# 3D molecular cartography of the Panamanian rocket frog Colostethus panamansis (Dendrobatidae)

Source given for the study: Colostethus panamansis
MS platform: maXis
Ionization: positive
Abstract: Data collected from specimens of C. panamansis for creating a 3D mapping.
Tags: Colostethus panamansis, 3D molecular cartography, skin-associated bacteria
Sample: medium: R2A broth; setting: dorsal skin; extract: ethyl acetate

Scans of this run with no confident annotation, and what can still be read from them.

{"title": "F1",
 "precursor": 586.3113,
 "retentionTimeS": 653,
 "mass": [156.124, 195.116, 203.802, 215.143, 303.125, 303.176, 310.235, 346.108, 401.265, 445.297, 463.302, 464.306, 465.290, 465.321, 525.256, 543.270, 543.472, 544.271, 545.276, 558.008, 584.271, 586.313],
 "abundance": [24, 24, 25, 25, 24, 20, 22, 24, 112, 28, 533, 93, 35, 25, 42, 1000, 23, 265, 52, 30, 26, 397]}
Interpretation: A weak lead: PE 22:2;O, C27H50NO9P, [M+Na]+. (p = 0.67).
Peak assignments: 586.313 C27H50NNaO9P+ precursor | 543.270 C25H45NaO9P+ (loss of C2H5N) | 525.256 C25H43NaO8P+ (loss of C2H7NO) | 463.302 C25H44NaO6+

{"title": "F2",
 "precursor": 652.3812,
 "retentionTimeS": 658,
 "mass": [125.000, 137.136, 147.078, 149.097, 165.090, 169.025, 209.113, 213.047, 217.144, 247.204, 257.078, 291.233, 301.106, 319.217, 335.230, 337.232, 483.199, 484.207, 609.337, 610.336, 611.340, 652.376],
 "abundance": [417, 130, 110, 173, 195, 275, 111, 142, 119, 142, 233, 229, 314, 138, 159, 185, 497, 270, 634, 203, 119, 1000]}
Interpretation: Formula candidates: C31H59NO11P+ (93% of fragment height). Mass differences fit C3H6 to 610.336.

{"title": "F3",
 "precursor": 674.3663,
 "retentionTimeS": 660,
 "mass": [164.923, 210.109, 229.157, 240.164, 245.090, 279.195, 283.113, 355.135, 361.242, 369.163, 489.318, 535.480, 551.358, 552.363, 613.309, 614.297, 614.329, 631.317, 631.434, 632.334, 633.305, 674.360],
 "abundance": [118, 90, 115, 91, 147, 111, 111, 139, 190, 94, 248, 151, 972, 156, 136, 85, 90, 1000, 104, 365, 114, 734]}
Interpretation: Formula candidates: C40H52NO8+ (80% of fragment height).

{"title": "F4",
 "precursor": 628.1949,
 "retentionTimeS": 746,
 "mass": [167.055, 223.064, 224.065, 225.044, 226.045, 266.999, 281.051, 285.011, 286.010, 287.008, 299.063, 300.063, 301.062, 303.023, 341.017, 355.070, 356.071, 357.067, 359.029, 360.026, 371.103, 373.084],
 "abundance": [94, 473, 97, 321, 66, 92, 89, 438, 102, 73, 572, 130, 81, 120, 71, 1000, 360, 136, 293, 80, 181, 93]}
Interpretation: Likely siloxane background ion. (p = 0.95)

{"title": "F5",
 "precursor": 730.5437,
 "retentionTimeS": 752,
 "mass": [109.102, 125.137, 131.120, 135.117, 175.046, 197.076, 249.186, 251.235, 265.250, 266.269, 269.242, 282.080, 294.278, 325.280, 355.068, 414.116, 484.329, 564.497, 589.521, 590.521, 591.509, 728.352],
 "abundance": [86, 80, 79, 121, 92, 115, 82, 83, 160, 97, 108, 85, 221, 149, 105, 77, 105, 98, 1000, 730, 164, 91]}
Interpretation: Ion formula probably C40H77NO8P+.
Peak assignments: 591.509 C34H72O5P+ | 589.521 C38H69O4+ | 294.278 C19H36NO+ | 265.250 C18H33O+ | 251.235 C17H31O+ | 249.186 C16H25O2+ | 135.117 C10H15+ | 109.102 C8H13+

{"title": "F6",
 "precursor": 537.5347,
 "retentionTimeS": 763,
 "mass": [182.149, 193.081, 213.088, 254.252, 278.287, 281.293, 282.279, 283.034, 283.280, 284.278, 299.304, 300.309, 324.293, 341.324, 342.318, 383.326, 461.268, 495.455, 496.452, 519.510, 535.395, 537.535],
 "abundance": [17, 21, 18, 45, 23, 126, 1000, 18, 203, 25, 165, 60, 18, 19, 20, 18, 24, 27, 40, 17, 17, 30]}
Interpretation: [M+H]+ of C34H68N2O2; a weak lead is N-[2-(hexadecanoylamino)ethyl]hexadecanamide, CCCCCCCCCCCCCCCC(=O)NCCNC(=O)CCCCCCCCCCCCCCC or something close to it. Class: Fatty Acyls. This scan alone may not settle the call. (p = 0.59).
Peak assignments: 537.535 C34H69N2O2+ precursor | 299.304 C18H39N2O+ | 282.279 C18H36NO+ | 281.293 C18H37N2+
Structure candidates for C34H68N2O2 [M+H]+, most likely first: 59% N-[2-(hexadecanoylamino)ethyl]hexadecanamide, CCCCCCCCCCCCCCCC(=O)NCCNC(=O)CCCCCCCCCCCCCCC | 41% none of these

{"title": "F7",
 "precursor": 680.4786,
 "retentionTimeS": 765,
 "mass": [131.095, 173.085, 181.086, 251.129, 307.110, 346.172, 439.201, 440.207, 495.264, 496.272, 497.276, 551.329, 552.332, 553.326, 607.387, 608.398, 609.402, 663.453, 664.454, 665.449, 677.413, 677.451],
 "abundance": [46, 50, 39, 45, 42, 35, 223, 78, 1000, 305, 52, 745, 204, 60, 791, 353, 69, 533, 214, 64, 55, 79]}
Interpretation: Ion formula probably C42H67NO4P+. (p = 0.63).
Peak assignments: 663.453 C42H64O4P+ (loss of NH3) | 607.387 C38H56O4P+ (loss of C4H11N) | 551.329 C34H48O4P+ | 495.264 C30H40O4P+ | 439.201 C26H32O4P+

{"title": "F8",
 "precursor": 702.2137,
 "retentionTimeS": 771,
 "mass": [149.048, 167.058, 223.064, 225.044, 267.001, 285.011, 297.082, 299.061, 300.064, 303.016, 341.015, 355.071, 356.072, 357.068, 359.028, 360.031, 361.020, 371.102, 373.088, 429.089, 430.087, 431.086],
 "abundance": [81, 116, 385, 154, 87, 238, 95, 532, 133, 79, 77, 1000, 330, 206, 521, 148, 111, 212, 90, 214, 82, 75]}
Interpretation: Likely siloxane background ion. (p = 0.95)

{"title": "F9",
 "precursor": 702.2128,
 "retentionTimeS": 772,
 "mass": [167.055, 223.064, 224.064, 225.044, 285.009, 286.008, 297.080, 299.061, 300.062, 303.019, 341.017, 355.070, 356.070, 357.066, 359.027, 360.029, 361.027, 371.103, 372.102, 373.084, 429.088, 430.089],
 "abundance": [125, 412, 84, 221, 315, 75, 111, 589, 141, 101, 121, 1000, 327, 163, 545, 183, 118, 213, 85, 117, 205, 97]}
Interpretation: Likely siloxane background ion. (p = 0.95)

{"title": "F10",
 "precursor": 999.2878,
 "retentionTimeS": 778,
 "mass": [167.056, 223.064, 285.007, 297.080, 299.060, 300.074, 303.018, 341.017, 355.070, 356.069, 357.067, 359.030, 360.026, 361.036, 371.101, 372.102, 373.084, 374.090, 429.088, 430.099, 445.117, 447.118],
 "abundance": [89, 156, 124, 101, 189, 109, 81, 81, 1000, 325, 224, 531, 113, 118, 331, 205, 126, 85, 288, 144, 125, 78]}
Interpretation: Likely siloxane background ion. (p = 0.95)

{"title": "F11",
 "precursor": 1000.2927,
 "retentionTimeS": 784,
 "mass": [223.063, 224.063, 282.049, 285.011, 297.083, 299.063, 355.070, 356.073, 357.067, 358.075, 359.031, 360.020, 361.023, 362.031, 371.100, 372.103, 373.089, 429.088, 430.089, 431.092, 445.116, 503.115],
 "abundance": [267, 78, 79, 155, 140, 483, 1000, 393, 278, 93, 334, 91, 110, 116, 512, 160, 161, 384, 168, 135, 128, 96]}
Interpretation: Likely siloxane background ion. (p = 0.95)

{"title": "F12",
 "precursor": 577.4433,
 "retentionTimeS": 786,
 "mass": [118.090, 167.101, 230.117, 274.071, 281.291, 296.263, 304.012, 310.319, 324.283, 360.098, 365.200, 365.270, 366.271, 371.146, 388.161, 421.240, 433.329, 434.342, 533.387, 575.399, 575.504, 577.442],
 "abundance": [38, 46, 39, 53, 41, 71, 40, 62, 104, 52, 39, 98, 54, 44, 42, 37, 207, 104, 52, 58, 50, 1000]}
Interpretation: Ion formula probably C33H62NaO6+. This scan alone may not settle the call.

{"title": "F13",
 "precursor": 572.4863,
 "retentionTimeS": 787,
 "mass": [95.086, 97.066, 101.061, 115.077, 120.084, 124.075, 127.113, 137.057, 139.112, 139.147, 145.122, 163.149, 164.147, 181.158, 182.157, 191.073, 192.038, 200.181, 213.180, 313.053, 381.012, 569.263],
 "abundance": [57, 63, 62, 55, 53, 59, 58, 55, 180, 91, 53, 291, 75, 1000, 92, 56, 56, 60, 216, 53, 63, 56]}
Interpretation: Ion formula probably C33H66NO6+. This ion alone may not settle the call. (p = 0.74).
Peak assignments: 181.158 C12H21O+ | 163.149 C12H19+ | 145.122 C8H17O2+ | 139.147 C10H19+ | 139.112 C9H15O+ | 127.113 C8H15O+ | 115.077 C6H11O2+ | 101.061 C5H9O2+ | 97.066 C6H9O+ | 95.086 C7H11+

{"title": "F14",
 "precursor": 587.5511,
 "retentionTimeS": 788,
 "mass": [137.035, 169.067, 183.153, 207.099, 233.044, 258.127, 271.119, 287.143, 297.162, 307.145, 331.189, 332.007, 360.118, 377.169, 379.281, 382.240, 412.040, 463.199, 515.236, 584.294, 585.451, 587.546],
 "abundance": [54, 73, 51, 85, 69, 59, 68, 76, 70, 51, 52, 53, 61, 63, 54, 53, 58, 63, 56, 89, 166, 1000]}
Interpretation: Ion formula C36H72N2NaO2+; adduct and structure open. This ion alone may not settle the call.

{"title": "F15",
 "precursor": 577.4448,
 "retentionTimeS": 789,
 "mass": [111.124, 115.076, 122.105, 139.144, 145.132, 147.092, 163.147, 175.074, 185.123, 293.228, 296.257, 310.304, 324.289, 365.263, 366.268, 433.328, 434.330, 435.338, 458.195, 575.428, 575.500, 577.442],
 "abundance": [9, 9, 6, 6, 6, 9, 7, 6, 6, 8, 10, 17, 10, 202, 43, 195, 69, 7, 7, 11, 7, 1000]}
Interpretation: Likely formula C33H62O6 ([M+Na]+, ion C33H62NaO6+). (p = 0.72).
Peak assignments: 577.442 C33H62NaO6+ precursor | 433.328 C25H46NaO4+ | 365.263 C20H38NaO4+ | 115.076 C6H11O2+

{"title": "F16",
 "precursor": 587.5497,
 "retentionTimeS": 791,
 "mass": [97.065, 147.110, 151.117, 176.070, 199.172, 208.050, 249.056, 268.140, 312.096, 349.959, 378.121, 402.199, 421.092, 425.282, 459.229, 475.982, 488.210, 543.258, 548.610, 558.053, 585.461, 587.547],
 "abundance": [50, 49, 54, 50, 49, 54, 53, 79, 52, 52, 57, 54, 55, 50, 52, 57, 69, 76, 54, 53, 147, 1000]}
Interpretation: Ion formula C36H72N2NaO2+; adduct and structure open. This ion alone may not settle the call.

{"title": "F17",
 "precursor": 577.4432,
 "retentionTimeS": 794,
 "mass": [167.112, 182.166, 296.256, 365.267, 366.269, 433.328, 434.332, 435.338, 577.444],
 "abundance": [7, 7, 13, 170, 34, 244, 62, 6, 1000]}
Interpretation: Likely formula C33H62O6 ([M+Na]+, ion C33H62NaO6+). Class: Glycerolipids. (p = 0.75).
Peak assignments: 577.444 C33H62NaO6+ precursor | 433.328 C25H46NaO4+

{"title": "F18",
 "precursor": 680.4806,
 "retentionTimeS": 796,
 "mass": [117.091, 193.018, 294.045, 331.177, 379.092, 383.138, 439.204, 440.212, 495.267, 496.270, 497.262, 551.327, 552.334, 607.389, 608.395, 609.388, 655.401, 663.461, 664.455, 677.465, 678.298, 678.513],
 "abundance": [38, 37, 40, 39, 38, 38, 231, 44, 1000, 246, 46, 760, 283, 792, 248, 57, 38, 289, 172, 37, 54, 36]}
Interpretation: Likely Tris(2,4-di-tert-butylphenyl)phosphate, CC(C)(C)c1ccc(OP(=O)(Oc2ccc(C(C)(C)C)cc2C(C)(C)C)Oc2ccc(C(C)(C)C)cc2C(C)(C)C)c(C(C)(C)C)c1 (C42H63O4P, [M+NH4]+). (p = 0.78).
Peak assignments: 664.455 C41H63NO4P+ (loss of CH4) | 663.461 C42H64O4P+ (loss of NH3) | 607.389 C38H56O4P+ (loss of C4H11N) | 551.327 C34H48O4P+ | 495.267 C30H40O4P+ | 439.204 C26H32O4P+
Structure candidates for C42H63O4P [M+NH4]+, most likely first: 78% Tris(2,4-di-tert-butylphenyl)phosphate, CC(C)(C)c1ccc(OP(=O)(Oc2ccc(C(C)(C)C)cc2C(C)(C)C)Oc2ccc(C(C)(C)C)cc2C(C)(C)C)c(C(C)(C)C)c1 | 22% none of these

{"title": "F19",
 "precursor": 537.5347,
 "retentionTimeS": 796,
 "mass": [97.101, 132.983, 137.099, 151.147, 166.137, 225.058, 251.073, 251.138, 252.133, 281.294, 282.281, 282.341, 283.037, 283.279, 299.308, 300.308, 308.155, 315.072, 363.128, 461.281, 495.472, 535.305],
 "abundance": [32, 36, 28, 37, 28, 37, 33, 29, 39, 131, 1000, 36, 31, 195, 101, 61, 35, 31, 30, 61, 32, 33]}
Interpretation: [M+H]+ of C34H68N2O2; a weak lead is N-[2-(hexadecanoylamino)ethyl]hexadecanamide, CCCCCCCCCCCCCCCC(=O)NCCNC(=O)CCCCCCCCCCCCCCC or something close to it. This scan alone may not settle the call. (p = 0.70).
Peak assignments: 299.308 C18H39N2O+ | 282.281 C18H36NO+ | 281.294 C18H37N2+
Structure candidates for C34H68N2O2 [M+H]+, most likely first: 70% N-[2-(hexadecanoylamino)ethyl]hexadecanamide, CCCCCCCCCCCCCCCC(=O)NCCNC(=O)CCCCCCCCCCCCCCC | 30% none of these

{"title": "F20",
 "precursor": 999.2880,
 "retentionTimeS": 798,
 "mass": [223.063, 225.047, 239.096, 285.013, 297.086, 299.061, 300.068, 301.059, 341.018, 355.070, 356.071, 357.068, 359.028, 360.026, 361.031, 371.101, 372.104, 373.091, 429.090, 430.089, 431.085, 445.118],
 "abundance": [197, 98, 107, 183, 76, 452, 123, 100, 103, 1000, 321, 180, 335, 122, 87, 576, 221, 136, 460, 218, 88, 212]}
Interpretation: Likely siloxane background ion. (p = 0.95)

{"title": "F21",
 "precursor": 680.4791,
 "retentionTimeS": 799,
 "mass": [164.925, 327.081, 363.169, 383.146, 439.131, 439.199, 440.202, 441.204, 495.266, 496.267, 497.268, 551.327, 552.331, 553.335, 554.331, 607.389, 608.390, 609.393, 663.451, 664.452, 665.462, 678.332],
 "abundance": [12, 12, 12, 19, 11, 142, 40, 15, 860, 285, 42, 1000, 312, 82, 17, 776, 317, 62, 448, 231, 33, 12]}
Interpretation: Ion formula probably C42H67NO4P+. Class: Organic phosphoric acids and derivatives. (p = 0.75).
Peak assignments: 664.452 C41H63NO4P+ (loss of CH4) | 663.451 C42H64O4P+ (loss of NH3) | 607.389 C38H56O4P+ (loss of C4H11N) | 551.327 C34H48O4P+ | 495.266 C30H40O4P+ | 439.199 C26H32O4P+

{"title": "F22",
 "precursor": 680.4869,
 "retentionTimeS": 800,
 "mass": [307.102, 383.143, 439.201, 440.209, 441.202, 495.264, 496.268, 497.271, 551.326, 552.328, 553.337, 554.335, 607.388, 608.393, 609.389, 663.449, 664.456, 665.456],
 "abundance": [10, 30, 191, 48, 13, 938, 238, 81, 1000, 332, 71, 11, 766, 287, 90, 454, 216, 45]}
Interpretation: Ion formula probably C42H67NO4P+. (p = 0.86).
Peak assignments: 663.449 C42H64O4P+ (loss of NH3) | 607.388 C38H56O4P+ (loss of C4H11N) | 551.326 C34H48O4P+ | 495.264 C30H40O4P+ | 439.201 C26H32O4P+
